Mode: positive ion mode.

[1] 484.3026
70.066:0.241 = C4H8N+
72.081:0.094 = C4H10N+
84.081:0.152 = C5H10N+
86.097:0.184 = C5H12N+
110.072:0.604 = C5H8N3+
116.071:0.118 = C5H10NO2+
120.081:0.127 = C8H10N+
156.077:0.272 = C6H10N3O2+
438.295:0.200
484.303:1.000 = C24H42N3O7+ precursor
Annotation: Likely formula C24H41N3O7 ([M+H]+, ion C24H42N3O7+). Likely class: Carboxylic acids and derivatives. This scan alone may not settle the call. RT = 3.4 min

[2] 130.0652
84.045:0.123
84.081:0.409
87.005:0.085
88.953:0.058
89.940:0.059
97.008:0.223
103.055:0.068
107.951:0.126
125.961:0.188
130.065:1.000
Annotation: Ion formula probably C9H8N+. May be an in-source fragment. RT = 3.5 min

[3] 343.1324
84.081:0.071 = C5H10N+
86.097:0.173 = C5H12N+
124.076:0.055 = C7H10NO+
126.055:0.049 = C6H8NO2+
130.065:0.055 = C9H8N+
184.043:1.000 = C8H10NO2S+
185.046:0.039
297.127:0.140 = C14H21N2O3S+ (CH2O2 lost)
325.121:0.041
343.131:0.366 = C15H23N2O5S+ precursor
Annotation: Ion formula probably C15H23N2O5S+. Likely class: Carboxylic acids and derivatives. RT = 3.5 min

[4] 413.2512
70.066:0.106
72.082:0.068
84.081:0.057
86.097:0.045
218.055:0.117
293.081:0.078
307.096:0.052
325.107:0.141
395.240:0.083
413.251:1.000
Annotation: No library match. Formula: undetermined. Low-mass fragments fit 86.097 C5H12N+, 84.081 C5H10N+, 72.082 C4H10N+, 70.066 C4H8N+. Often a marker: 86.097 (leucine or isoleucine immonium), 84.081 (lysine or pipecolate immonium), 70.066 (proline immonium); isomers are possible. RT = 3.5 min

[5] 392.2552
70.066:0.142 = C4H8N+
84.081:0.120 = C5H10N+
86.097:0.825 = C5H12N+
116.071:0.046 = C5H10NO2+
120.081:1.000 = C8H10N+
149.023:0.069 = C8H5O3+
199.180:0.065 = C11H23N2O+
233.165:0.556 = C14H21N2O+
261.159:0.139
389.778:0.050
Annotation: Tentatively Leu-Phe-Ile, CCC(C)C(NC(=O)C(Cc1ccccc1)NC(=O)C(N)CC(C)C)C(=O)O or a related isomer (C21H33N3O4, [M+H]+). RT = 3.5 min.
Structure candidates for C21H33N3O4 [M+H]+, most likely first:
Ile-Phe-Ile, CCC(C)C(N)C(=O)NC(Cc1ccccc1)C(=O)NC(C(=O)O)C(C)CC: 0.09
Leu-Phe-Ile, CCC(C)C(NC(=O)C(Cc1ccccc1)NC(=O)C(N)CC(C)C)C(=O)O: 0.07
Leu-Phe-Leu, CC(C)CC(N)C(=O)NC(Cc1ccccc1)C(=O)NC(CC(C)C)C(=O)O: 0.05
Ile-Phe-Leu, CCC(C)C(N)C(=O)NC(Cc1ccccc1)C(=O)NC(CC(C)C)C(=O)O: 0.03
not listed: 0.76

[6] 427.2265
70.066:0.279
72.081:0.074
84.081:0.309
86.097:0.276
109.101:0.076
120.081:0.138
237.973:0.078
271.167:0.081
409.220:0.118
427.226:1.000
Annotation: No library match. Formula: undetermined. Low-mass fragments fit 120.081 C8H10N+, 109.101 C8H13+, 86.097 C5H12N+, 84.081 C5H10N+, 72.081 C4H10N+, 70.066 C4H8N+. Often a marker: 120.081 (phenylalanine immonium), 86.097 (leucine or isoleucine immonium), 84.081 (lysine or pipecolate immonium); isomers are possible. RT = 3.5 min

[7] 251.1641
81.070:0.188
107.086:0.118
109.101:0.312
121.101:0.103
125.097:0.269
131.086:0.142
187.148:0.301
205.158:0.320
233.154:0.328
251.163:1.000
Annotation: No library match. Formula: undetermined. Losses from the precursor: H2O to 233.154, CH2O2 to 205.158, CH2O2 + H2O to 187.148. Low-mass fragments fit 131.086 C10H11+, 125.097 C8H13O+, 121.101 C9H13+, 109.101 C8H13+, 107.086 C8H11+, 81.070 C6H9+. RT = 3.5 min

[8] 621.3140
70.066:0.145 = C4H8N+
74.061:0.168 = C3H8NO+
86.097:0.271 = C5H12N+
116.071:0.520 = C5H10NO2+
120.081:0.284 = C8H10N+
218.102:1.000 = C9H16NO5+
263.140:0.403 = C14H19N2O3+
311.175:0.175 = C19H23N2O2+
331.186:0.674 = C15H27N2O6+
359.180:0.348
Annotation: Likely formula C30H44N4O10 ([M+H]+, ion C30H45N4O10+). RT = 3.5 min

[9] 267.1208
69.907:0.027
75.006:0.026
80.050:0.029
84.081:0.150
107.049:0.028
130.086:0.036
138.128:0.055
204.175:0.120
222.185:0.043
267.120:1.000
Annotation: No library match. Formula: undetermined. Low-mass fragments fit 84.081 C5H10N+, 80.050 C5H6N+. Often a marker: 84.081 (lysine or pipecolate immonium); isomers are possible. RT = 3.5 min

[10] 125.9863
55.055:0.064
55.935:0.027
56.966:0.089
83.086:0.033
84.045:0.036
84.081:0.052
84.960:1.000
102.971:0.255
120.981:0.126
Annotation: Likely calcium adduct ion: CaC3H4NO2+. RT = 3.5 min

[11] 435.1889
70.066:0.130 = C4H8N+
84.081:0.099 = C5H10N+
86.097:0.119 = C5H12N+
116.071:0.057 = C5H10NO2+
120.081:0.075 = C8H10N+
188.071:0.173 = C11H10NO2+
215.045:0.051 = C11H7N2O3+
320.220:0.061
435.188:1.000 = C23H28N2NaO5+ precursor
Annotation: Likely formula C23H28N2O5 ([M+Na]+, ion C23H28N2NaO5+). Likely class: Cinnamic acids and derivatives. This ion alone may not settle the call. RT = 3.5 min

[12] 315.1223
107.050:0.381 = C7H7O+
123.044:0.197 = C7H7O2+
133.065:1.000 = C9H9O+
145.065:0.081 = C10H9O+
149.060:0.550 = C9H9O2+
161.060:0.055 = C10H9O2+
165.055:0.104 = C9H9O3+
279.102:0.214 = C18H15O3+ (2 H2O lost)
297.112:0.240 = C18H17O4+ (H2O lost)
315.121:0.089 = C18H19O5+ precursor
Annotation: Tentatively 6-Hydroxyenterolactone, O=C1OCC(Cc2cccc(O)c2)C1Cc1cc(O)ccc1O or a related isomer (C18H18O5, [M+H]+). Likely class: Furanoid lignans. RT = 3.6 min.
Structure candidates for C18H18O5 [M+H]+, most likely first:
5-Hydroxyenterolactone, O=C1OCC(Cc2cccc(O)c2)C1Cc1cc(O)cc(O)c1: 0.26
4'-Hydroxyenterolactone, O=C1OCC(Cc2ccc(O)c(O)c2)C1Cc1cccc(O)c1: 0.10
4-Hydroxyenterolactone, O=C1OCC(Cc2cccc(O)c2)C1Cc1ccc(O)c(O)c1: 0.08
6'-Hydroxyenterolactone, O=C1OCC(Cc2cc(O)ccc2O)C1Cc1cccc(O)c1: 0.04
6-Hydroxyenterolactone, O=C1OCC(Cc2cccc(O)c2)C1Cc1cc(O)ccc1O: 0.04
not listed: 0.48

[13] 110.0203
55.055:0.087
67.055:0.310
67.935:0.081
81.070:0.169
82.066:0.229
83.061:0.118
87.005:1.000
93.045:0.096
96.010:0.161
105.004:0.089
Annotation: Likely magnesium adduct ion: MgC2H4N3O+. This scan alone may not settle the call. RT = 3.6 min

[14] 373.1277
170.060:0.052
271.096:0.127 = C16H15O4+
281.081:0.208 = C17H13O4+ (C3H8O3 lost)
282.087:0.045
285.112:0.045 = C17H17O4+ (C3H4O3 lost)
298.084:0.046
313.107:0.960 = C18H17O5+ (C2H4O2 lost)
314.110:0.070
355.117:1.000 = C20H19O6+ (H2O lost)
356.122:0.114
Annotation: Likely formula C20H20O7 ([M+H]+, ion C20H21O7+). RT = 3.6 min

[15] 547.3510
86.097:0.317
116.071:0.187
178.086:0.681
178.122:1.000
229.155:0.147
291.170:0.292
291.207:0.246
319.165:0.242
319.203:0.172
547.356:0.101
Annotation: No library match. Formula: undetermined. Low-mass fragments fit 116.071 C5H10NO2+, 86.097 C5H12N+. Often a marker: 86.097 (leucine or isoleucine immonium); isomers are possible. RT = 3.6 min

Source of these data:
Organism or sample type: Rattus norvegicus
Acquired on: Q Exactive
Sample: material: feces; strain: Sprague Dawley; extract: methanol-water methanol-water (1:1); treatment: prebiotic diet (GOS and polydextrose); latitude and longitude as deposited: 42.06 N, 87.67 W; time: time point 1; method: C18 reverse phase, positive mode, Q Exactive
Project: ONR Primary - Stool and Plasma
Repository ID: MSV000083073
